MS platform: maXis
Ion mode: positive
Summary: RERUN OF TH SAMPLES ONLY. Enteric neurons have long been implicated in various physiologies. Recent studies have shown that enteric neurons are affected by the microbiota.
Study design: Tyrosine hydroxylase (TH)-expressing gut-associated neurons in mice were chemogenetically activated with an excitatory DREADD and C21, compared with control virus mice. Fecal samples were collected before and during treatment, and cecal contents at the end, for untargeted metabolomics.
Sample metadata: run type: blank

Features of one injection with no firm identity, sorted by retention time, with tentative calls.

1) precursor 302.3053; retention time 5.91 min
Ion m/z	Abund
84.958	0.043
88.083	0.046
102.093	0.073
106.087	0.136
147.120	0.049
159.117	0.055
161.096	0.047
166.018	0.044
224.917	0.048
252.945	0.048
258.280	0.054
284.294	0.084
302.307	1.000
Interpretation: Neutral losses: H2O to 284.294. Assigned ions: 284.294 C18H38NO+, 258.280 C16H36NO+, 106.087 C4H12NO2+. Composition C18H40NO2+; not identified further.

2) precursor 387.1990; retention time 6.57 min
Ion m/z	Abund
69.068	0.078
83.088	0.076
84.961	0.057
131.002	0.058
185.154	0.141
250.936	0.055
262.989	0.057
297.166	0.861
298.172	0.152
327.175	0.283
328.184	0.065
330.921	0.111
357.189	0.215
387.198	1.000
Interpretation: Neutral losses: CH2O to 357.189, C2H4O2 to 327.175. Fragments: 357.189 C16H30NaO7+, 185.154 C11H21O2+, 69.068 C5H9+. Ion formula probably C17H32NaO8+.

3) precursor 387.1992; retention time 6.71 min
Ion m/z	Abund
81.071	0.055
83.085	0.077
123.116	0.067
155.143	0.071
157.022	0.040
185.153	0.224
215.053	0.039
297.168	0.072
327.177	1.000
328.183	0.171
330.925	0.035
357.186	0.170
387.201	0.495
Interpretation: Neutral losses: CH2O to 357.186, C2H4O2 to 327.177. Assigned ions: 357.186 C16H30NaO7+, 185.153 C11H21O2+, 155.143 C10H19O+, 83.085 C6H11+. Ion formula probably C17H32NaO8+.

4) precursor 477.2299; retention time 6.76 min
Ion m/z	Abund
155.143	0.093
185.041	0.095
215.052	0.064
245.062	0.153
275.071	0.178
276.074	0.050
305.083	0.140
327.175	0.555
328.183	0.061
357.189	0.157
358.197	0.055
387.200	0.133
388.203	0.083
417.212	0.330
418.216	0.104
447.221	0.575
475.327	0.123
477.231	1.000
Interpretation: Neutral losses: CH2O to 447.221. Fragment formulas: 447.221 C19H36NaO10+, 305.083 C10H18NaO9+, 275.071 C9H16NaO8+. Ion formula probably C20H38NaO11+.

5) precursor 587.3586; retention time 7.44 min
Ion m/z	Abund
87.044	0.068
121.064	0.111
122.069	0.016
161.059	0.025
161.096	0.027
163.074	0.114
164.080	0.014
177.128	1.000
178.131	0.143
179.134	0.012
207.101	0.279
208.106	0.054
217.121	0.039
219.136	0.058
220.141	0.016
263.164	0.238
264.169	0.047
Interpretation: Main product ions: 263.164 C16H23O3+, 207.101 C12H15O3+, 177.128 C12H17O+, 163.074 C10H11O2+. [M+H]+ of C34H50O8, probably Cc1cc(CCC(=O)OCCOCCOCCOC(=O)CCc2cc(C)c(O)c(C(C)(C)C)c2)cc(C(C)(C)C)c1O. Likely class: Benzene and substituted derivatives.
Candidates for C34H50O8 [M+H]+, with the chance of each: Cc1cc(CCC(=O)OCCOCCOCCOC(=O)CCc2cc(C)c(O)c(C(C)(C)C)c2)cc(C(C)(C)C)c1O, p=0.75 | not listed, p=0.25

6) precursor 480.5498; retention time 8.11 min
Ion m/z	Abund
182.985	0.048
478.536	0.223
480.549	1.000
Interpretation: Ion formula probably C33H70N+. A better scan would help confirm this.

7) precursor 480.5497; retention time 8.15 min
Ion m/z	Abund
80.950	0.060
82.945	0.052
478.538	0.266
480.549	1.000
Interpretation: Ion formula probably C33H70N+.

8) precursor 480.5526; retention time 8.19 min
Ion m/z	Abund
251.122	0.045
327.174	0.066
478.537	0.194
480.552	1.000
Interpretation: Ion formula probably C33H70N+.

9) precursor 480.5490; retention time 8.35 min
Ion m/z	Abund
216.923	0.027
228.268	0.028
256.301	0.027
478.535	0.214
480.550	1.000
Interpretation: Main product ions: 256.301 C17H38N+, 228.268 C15H34N+. Composition C33H70N+; not identified further.

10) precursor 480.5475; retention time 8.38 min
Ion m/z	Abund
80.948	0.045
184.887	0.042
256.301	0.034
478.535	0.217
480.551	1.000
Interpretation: Composition C33H70N+; not identified further. A better scan would help confirm this.

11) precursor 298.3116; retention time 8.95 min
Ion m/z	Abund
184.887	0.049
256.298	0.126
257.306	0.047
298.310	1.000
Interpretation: Ion formula probably C19H40NO+. A better scan would help confirm this.

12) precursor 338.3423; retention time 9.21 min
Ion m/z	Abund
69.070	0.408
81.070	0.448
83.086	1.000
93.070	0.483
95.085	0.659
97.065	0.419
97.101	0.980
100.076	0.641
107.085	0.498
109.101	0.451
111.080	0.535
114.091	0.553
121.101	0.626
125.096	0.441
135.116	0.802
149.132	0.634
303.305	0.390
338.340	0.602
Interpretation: Neutral losses: H2O + NH3 to 303.305. Fragments: 149.132 C11H17+, 135.116 C10H15+, 100.076 C5H10NO+, 97.101 C7H13+, 95.085 C7H11+, 83.086 C6H11+. C22H44NO+; most likely C22H43NO as [M+H]+. No structure assigned. Likely class: Fatty Acyls.

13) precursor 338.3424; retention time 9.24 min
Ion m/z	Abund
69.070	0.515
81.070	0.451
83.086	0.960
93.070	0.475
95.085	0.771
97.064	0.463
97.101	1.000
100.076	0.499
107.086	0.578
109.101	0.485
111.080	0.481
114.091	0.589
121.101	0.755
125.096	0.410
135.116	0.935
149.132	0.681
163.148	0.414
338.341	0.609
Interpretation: Fragment formulas: 135.116 C10H15+, 97.101 C7H13+, 83.086 C6H11+. C22H44NO+; most likely C22H43NO as [M+H]+. No structure assigned. Likely class: Fatty Acyls.

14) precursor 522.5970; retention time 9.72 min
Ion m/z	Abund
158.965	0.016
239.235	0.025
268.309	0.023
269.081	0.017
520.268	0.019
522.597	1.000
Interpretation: Ion formula probably C36H76N+.

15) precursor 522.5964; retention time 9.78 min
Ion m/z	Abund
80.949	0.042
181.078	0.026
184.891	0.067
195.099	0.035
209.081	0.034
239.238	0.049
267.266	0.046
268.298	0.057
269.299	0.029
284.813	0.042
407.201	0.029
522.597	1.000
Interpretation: Ion formula probably C36H76N+. A better scan would help confirm this.

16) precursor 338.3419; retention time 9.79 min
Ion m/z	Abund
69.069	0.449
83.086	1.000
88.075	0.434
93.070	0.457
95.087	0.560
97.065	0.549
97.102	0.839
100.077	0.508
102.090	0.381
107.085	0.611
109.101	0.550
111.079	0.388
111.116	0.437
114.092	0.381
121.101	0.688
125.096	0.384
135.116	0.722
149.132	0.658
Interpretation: Fragment formulas: 149.132 C11H17+, 135.116 C10H15+, 121.101 C9H13+, 107.085 C8H11+, 97.102 C7H13+, 83.086 C6H11+. C22H44NO+; most likely C22H43NO as [M+H]+. No structure assigned. Likely class: Fatty Acyls.

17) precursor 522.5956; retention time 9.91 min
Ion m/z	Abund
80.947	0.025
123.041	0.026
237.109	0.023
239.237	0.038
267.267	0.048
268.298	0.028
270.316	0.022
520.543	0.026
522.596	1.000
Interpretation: Ion formula probably C36H76N+. A better scan would help confirm this.

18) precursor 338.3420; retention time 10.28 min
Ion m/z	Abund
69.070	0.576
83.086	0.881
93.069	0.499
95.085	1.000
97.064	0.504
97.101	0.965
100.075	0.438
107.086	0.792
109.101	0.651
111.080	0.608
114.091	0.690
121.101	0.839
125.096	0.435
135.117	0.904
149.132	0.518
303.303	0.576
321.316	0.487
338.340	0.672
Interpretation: Neutral losses: NH3 to 321.316, H2O + NH3 to 303.303. Main product ions: 135.117 C10H15+, 97.101 C7H13+, 95.085 C7H11+. C22H44NO+; most likely C22H43NO as [M+H]+. No structure assigned. Likely class: Fatty Acyls.

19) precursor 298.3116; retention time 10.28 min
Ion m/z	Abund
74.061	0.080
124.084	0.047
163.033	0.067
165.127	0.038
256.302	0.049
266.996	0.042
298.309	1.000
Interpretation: Neutral losses: C2H2O to 256.302. Ion formula probably C19H40NO+.

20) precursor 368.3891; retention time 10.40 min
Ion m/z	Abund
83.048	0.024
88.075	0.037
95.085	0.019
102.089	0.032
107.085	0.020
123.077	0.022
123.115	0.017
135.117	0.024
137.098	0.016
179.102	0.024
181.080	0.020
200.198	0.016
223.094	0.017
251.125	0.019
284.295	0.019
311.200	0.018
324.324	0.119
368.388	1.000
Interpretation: Ion formula probably C24H50NO+. A better scan would help confirm this.

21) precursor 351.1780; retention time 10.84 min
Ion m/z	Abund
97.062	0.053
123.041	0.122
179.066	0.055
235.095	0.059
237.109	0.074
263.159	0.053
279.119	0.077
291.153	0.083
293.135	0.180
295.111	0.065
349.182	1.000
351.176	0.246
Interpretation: Ion formula probably C17H28NaO6+. The call may need more than this one scan. Some main peaks are unassigned, so the spectrum may be mixed.

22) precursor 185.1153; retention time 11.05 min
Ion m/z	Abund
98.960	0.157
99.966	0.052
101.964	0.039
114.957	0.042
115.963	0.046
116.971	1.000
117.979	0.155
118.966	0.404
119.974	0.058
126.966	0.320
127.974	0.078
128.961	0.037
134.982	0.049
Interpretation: Likely inorganic or metal-containing ion.

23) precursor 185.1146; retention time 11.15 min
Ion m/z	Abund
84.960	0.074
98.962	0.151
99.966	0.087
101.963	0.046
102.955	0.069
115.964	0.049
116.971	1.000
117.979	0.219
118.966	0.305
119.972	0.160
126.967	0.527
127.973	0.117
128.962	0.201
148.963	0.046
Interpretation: Likely inorganic or metal-containing ion.

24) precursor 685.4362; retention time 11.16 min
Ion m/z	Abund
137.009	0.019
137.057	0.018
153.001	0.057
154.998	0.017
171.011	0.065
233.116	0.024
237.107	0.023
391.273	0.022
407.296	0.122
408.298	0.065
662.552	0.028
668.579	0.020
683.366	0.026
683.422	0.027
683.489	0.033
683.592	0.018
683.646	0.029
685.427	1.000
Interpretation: Composition C42H63NaO4P+; not identified further. This ion alone may not settle the call.

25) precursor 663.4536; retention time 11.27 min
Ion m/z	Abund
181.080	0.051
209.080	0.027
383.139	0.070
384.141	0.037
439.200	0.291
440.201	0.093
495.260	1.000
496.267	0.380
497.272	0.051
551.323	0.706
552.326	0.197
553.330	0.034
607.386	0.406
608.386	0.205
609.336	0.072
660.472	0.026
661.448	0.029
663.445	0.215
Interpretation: Neutral losses: C4H8 to 607.386. Peaks explained: 551.323 C34H48O4P+, 495.260 C30H40O4P+. [M+H]+ of C42H63O4P, probably Tris(2,4-di-tert-butylphenyl)phosphate, CC(C)(C)c1ccc(OP(=O)(Oc2ccc(C(C)(C)C)cc2C(C)(C)C)Oc2ccc(C(C)(C)C)cc2C(C)(C)C)c(C(C)(C)C)c1. Likely class: Organic phosphoric acids and derivatives.
Candidates for C42H63O4P [M+H]+, with the chance of each: Tris(2,4-di-tert-butylphenyl)phosphate, CC(C)(C)c1ccc(OP(=O)(Oc2ccc(C(C)(C)C)cc2C(C)(C)C)Oc2ccc(C(C)(C)C)cc2C(C)(C)C)c(C(C)(C)C)c1, p=0.84 | not listed, p=0.16
